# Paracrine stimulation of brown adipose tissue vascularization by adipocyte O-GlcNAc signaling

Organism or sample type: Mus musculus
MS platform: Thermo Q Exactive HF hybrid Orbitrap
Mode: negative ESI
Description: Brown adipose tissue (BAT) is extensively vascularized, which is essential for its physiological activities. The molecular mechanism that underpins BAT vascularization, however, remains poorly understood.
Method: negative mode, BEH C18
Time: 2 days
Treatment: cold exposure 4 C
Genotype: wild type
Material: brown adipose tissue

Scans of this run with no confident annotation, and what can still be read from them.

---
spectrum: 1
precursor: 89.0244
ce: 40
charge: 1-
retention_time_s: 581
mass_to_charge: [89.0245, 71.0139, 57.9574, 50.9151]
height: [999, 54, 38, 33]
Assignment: C3H5O3-; most likely C3H6O3 as [M-H]-. No structure assigned.

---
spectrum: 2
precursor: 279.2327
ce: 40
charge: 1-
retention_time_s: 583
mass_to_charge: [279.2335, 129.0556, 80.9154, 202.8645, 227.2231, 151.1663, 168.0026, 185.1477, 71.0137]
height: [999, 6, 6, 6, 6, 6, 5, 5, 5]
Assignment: Tentative composition C18H31O2-. Possibly formed in the source.

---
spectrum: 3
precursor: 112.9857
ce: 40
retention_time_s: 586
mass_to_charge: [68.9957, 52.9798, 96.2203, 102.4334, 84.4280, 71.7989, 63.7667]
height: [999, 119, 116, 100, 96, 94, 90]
label: ["CF3-", null, null, null, null, null, null]
Assignment: Tentatively Trifluoroacetic acid, O=C(O)C(F)(F)F (C2HF3O2, [M-H]-). Class: Carboxylic acids and derivatives. A better scan would help confirm this.
Possible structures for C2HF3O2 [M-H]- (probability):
Trifluoroacetic acid, O=C(O)C(F)(F)F, p=0.54
2,2-difluoro-2-hydroxyacetyl fluoride, O=C(F)C(O)(F)F, p=0.09
difluoromethyl carbonofluoridate, O=C(F)OC(F)F, p=0.05
not listed, p=0.32

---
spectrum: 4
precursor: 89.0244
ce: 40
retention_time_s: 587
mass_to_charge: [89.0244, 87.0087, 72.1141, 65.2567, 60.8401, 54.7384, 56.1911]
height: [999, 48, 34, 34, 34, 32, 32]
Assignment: The ion is C3H5O3-. A better scan would help confirm this.

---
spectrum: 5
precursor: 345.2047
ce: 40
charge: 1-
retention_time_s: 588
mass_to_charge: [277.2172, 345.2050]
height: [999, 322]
label: ["C18H29O2-", "C19H30NaO4- (precursor)"]
Assignment: Likely the lipid FA 18:3 (C18H30O2, [M-H+HCOONa]-). This ion alone may not settle the call.

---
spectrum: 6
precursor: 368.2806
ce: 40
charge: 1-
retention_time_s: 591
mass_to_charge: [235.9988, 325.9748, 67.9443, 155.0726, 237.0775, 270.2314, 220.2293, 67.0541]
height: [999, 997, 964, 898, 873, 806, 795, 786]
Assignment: Tentative composition C21H38NO4-. A better scan would help confirm this.

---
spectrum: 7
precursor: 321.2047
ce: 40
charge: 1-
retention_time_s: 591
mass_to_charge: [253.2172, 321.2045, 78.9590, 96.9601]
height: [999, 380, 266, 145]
label: ["C16H29O2-", "C17H30NaO4- (precursor)", null, null]
Assignment: Tentative composition C17H30NaO4-. This ion alone may not settle the call.

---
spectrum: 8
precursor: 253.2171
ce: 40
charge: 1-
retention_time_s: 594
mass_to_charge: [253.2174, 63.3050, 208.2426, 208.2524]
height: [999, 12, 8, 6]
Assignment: Tentative composition C16H29O2-. A better scan would help confirm this.

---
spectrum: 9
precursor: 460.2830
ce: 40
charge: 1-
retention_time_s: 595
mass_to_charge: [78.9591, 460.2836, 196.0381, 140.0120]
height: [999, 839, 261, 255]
label: ["O3P-", "C23H43NO6P- (precursor)", "C5H11NO5P-", "C2H7NO4P-"]
Assignment: Tentatively the lipid LPE O-18:3 (C23H44NO6P, [M-H]-).

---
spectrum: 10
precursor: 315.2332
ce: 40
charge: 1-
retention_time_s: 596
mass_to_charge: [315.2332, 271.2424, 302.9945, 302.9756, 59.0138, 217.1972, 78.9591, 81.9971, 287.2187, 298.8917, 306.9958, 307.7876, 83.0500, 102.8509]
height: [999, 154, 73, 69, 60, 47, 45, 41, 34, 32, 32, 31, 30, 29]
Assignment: The ion is C21H31O2-.

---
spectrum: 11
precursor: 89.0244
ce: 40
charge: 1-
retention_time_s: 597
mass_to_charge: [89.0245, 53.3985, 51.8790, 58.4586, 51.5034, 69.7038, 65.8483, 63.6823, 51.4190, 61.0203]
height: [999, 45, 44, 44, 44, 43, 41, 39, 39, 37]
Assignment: The ion is C3H5O3-. A better scan would help confirm this.

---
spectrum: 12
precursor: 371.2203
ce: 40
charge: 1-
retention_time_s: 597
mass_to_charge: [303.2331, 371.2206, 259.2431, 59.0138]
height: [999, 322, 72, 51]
label: ["C20H31O2-", "C21H32NaO4- (precursor)", "C19H31-", "C2H3O2-"]
Assignment: Likely the lipid FA 20:4 (C20H32O2, [M-H+HCOONa]-). This ion alone may not settle the call.

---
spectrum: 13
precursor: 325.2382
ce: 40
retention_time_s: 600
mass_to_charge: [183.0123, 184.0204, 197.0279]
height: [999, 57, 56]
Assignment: The ion is C19H33O4-. This ion alone may not settle the call. The spectrum may be mixed.

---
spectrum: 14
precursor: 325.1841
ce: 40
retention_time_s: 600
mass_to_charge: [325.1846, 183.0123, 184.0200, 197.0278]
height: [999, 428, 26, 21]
label: ["C18H29O3S- (precursor)", "C8H7O3S-", null, "C9H9O3S-"]
Assignment: [M-H]- of C18H30O3S; a weak lead is 4-dodecan-6-ylbenzenesulfonic acid, CCCCCCC(CCCCC)c1ccc(S(=O)(=O)O)cc1 or something close to it. Class: Benzene and substituted derivatives.
Possible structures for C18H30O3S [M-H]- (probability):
4-dodecan-3-ylbenzenesulfonic acid, CCCCCCCCCC(CC)c1ccc(S(=O)(=O)O)cc1, p=0.30
4-dodecan-2-ylbenzenesulfonic acid, CCCCCCCCCCC(C)c1ccc(S(=O)(=O)O)cc1, p=0.09
4-dodecan-6-ylbenzenesulfonic acid, CCCCCCC(CCCCC)c1ccc(S(=O)(=O)O)cc1, p=0.03
4-(4,6,8-trimethylnonan-3-yl)benzenesulfonic acid, CCC(c1ccc(S(=O)(=O)O)cc1)C(C)CC(C)CC(C)C, p=0.03
not listed, p=0.55

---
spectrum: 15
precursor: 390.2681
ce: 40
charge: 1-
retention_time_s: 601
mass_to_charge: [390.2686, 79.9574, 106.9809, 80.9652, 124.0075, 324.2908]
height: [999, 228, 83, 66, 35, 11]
label: ["C20H40NO4S- (precursor)", null, "C2H3O3S-", "HO3S-", "C2H6NO3S-", "C20H38NO2-"]
Assignment: [M-H]- of C20H41NO4S; a weak lead is Tau-C18:0, CCCCCCCCCCCCCCCCCC(=O)NCCS(=O)(=O)O or something close to it. Class: Fatty Acyls.
Possible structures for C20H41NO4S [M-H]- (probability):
Tau-C18:0, CCCCCCCCCCCCCCCCCC(=O)NCCS(=O)(=O)O, p=0.60
not listed, p=0.40

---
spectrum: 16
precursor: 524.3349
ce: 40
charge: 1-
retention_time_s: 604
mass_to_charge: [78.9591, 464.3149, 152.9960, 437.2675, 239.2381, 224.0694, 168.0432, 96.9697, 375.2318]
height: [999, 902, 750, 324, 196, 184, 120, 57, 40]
label: ["O3P-", "C23H47NO6P-", "C3H6O5P-", "C21H42O7P-", "C16H31O-", "C7H15NO5P-", "C4H11NO4P-", "H2O4P-", "C19H36O5P-"]
Assignment: C25H51NO8P-; most likely C24H50NO6P as [M+HCOO]-. No structure assigned.
